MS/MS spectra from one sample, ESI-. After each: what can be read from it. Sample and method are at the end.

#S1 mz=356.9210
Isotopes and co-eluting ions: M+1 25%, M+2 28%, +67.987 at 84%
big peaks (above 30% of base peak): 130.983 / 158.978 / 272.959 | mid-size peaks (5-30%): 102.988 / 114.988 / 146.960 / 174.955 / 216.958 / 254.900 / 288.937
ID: Likely inorganic or metal-containing ion. RT = 71 s CE 40.

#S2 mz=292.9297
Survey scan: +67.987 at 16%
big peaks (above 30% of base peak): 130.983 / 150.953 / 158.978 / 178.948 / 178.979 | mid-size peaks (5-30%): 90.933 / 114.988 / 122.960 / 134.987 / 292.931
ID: Likely inorganic or metal-containing ion. RT = 71 s CE 40.

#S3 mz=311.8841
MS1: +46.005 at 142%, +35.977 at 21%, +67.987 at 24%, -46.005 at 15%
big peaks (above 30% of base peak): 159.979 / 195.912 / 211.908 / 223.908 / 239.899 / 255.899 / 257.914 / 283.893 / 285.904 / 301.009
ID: Likely inorganic or metal-containing ion. RT = 71 s CE 40.

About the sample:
Organism or sample type: Triticum aestivum
MS platform: Thermo Q Exactive HF-X Orbitrap
Extract: 80% methanol
Material: grain
Method: negative polarity, C18
Strain: Zhengmai 7698
This injection: cultivar: ZM7698; sample source: wheat grains
Title: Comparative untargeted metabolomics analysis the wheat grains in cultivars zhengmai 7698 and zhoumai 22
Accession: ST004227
